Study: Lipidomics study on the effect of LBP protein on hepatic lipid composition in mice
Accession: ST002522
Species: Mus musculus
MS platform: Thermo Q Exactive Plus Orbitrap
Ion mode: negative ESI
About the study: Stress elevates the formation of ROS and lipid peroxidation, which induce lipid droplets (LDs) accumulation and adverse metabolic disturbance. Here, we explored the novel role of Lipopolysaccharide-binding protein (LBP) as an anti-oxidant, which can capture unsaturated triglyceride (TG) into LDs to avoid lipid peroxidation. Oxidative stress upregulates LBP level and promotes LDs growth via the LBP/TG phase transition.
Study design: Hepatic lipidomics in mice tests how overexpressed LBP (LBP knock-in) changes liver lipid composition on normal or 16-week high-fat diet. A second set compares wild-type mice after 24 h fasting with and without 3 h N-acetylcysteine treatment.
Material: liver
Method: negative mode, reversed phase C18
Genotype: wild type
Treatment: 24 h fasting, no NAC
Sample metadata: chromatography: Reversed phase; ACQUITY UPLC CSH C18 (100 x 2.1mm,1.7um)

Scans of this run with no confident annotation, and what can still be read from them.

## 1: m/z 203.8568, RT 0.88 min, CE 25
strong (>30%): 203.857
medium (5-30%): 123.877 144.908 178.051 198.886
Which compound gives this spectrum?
Likely inorganic or metal-containing ion. Estimated probability 0.65.

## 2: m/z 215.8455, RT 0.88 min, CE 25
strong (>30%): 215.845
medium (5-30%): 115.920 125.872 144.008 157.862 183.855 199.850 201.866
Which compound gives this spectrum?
Likely inorganic or metal-containing ion. Estimated probability 0.80. The spectrum may be mixed.

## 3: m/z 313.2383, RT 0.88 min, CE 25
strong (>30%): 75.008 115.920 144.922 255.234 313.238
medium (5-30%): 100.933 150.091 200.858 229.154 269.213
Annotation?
Likely formula C18H34O4 ([M-H]-, ion C18H33O4-). The spectrum may be mixed.

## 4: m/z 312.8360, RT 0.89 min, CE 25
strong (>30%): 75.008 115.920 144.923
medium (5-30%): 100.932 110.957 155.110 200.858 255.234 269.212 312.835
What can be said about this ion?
Likely inorganic or metal-containing ion. Estimated probability 0.80. The spectrum may be mixed.

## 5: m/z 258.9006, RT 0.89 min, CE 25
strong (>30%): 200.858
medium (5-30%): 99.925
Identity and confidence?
Likely inorganic or metal-containing ion. Estimated probability 0.80.

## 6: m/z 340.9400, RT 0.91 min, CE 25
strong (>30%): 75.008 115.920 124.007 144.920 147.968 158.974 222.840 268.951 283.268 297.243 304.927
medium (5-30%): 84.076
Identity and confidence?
Likely inorganic or metal-containing ion. A better scan would help confirm this. Estimated probability 0.78.

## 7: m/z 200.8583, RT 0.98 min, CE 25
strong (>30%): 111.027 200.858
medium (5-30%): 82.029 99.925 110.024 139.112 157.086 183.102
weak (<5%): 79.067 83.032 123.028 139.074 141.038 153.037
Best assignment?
Likely inorganic or metal-containing ion. A better scan would help confirm this. Estimated probability 0.78.

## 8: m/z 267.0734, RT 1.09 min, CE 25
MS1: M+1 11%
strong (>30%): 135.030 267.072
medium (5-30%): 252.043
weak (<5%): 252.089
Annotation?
Likely formula C10H12N4O5 ([M-H]-, ion C10H11N4O5-). A better scan would help confirm this. Estimated probability 0.87.
Ranked candidates for C10H12N4O5 [M-H]-: 0.14 Inosine, O=c1nc[nH]c2c1ncn2C1OC(CO)C(O)C1O | 0.14 Allopurinol riboside, OCC1OC(n2ncc3c(O)ncnc32)C(O)C1O | 0.03 2-(6-hydroxypurin-9-yl)oxane-3,4,5-triol, Oc1ncnc2c1ncn2C1OCC(O)C(O)C1O | 0.69 none of these
